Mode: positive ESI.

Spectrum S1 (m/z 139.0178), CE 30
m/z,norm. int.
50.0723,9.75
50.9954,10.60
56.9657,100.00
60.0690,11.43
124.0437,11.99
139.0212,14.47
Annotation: Likely inorganic or metal-containing ion. A better scan would help confirm this. Estimated probability 0.78. RT = 930 s

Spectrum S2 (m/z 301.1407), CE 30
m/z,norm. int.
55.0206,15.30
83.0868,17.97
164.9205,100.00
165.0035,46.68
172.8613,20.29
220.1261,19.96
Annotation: Ion formula C16H22NaO4+; adduct and structure open. Another ion of the same compound would help confirm this. Some main peaks are unassigned, so the spectrum may be mixed. RT = 930 s

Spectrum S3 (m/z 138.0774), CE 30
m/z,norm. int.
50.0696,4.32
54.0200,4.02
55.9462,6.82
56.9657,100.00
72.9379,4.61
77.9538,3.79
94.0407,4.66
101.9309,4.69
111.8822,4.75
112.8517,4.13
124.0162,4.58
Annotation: Ion formula C5H8N5+; adduct and structure open. A better scan would help confirm this. The spectrum may be mixed. RT = 931 s

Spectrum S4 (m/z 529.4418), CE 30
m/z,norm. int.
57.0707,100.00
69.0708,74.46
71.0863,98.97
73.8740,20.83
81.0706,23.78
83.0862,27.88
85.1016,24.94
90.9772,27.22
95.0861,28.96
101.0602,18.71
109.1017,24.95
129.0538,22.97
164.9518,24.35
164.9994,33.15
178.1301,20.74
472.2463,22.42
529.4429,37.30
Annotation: Small ions: 109.1017 C8H13+, 101.0602 C5H9O2+, 95.0861 C7H11+, 85.1016 C6H13+, 83.0862 C6H11+, 81.0706 C6H9+, 71.0863 C5H11+, 69.0708 C5H9+, 57.0707 C4H9+. RT = 931 s

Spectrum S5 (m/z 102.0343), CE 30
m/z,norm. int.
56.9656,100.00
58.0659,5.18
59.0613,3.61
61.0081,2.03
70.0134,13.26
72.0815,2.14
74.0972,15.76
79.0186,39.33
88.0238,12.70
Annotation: Not annotated. The spectrum may be mixed. RT = 932 s

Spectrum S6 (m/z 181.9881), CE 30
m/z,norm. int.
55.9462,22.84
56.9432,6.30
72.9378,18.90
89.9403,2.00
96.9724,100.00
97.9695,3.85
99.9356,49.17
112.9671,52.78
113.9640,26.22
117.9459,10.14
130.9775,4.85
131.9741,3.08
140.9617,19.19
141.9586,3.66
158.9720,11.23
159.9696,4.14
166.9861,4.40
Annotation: Likely inorganic or metal-containing ion. Estimated probability 0.80. RT = 932 s

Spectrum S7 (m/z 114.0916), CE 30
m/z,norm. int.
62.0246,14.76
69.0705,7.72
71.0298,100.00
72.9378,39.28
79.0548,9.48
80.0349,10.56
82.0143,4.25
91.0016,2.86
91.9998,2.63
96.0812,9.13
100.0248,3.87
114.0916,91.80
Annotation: Best ion formula, uncertain: C6H12NO+. Some main peaks are unassigned, so the spectrum may be mixed. The spectrum may be mixed. RT = 933 s

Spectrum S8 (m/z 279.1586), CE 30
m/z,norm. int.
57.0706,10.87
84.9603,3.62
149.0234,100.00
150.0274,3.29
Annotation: [M+H]+ of C16H22O4; a weak lead is Dibutyl phthalate, CCCCOC(=O)c1ccccc1C(=O)OCCCC or something close to it. Estimated probability 0.55. RT = 933 s.
Structure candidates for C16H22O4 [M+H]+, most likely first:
  0.55 Dibutyl phthalate, CCCCOC(=O)c1ccccc1C(=O)OCCCC
  0.11 Diisobutyl phthalate, CC(C)COC(=O)c1ccccc1C(=O)OCC(C)C
  0.34 something else
Annotated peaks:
  57.0706: C4H9+
  149.0234: C8H5O3+

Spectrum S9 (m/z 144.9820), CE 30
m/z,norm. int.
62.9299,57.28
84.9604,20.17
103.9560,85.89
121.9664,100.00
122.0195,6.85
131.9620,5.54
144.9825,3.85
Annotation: Likely inorganic or metal-containing ion. Estimated probability 0.80. RT = 934 s

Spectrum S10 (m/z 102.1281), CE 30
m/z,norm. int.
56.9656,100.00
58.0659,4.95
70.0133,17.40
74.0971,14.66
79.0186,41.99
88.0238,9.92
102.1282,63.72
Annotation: Best ion formula, uncertain: C6H16N+. A better scan would help confirm this. Some main peaks are unassigned, so the spectrum may be mixed. The spectrum may be mixed. RT = 934 s

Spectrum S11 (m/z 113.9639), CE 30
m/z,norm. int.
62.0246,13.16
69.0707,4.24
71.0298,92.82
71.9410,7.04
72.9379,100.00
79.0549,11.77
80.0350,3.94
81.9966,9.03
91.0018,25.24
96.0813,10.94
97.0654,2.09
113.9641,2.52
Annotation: Not annotated. RT = 934 s

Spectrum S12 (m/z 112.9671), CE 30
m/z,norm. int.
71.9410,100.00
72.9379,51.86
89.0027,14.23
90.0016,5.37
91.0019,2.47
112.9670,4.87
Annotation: Likely inorganic or metal-containing ion. Estimated probability 0.80. RT = 934 s

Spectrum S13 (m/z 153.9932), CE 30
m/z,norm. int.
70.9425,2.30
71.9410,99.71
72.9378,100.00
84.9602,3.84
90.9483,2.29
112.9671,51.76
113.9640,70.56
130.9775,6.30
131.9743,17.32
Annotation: Likely inorganic or metal-containing ion. Estimated probability 0.80. RT = 934 s

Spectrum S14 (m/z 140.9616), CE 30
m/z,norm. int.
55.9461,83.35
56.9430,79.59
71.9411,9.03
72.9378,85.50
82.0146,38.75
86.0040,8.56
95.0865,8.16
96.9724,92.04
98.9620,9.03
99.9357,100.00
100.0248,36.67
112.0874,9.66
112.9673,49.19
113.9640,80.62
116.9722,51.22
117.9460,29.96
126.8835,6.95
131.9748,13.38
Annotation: Likely inorganic or metal-containing ion. Estimated probability 0.80. RT = 935 s

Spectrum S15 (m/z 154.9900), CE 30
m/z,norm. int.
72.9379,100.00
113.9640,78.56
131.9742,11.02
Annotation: Likely inorganic or metal-containing ion. Estimated probability 0.80. RT = 935 s

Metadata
Organism: Homo sapiens
MS platform: Thermo Q Exactive Orbitrap
Sample: treatment: normoxia (control); strain: T24 bladder cancer cell line; time: 24 h; method: positive mode, reversed phase; material: cultured cells; chromatography: Reversed phase; Acquity UPLC HSS T3 (150 x 2.1mm,1.8um)
Study: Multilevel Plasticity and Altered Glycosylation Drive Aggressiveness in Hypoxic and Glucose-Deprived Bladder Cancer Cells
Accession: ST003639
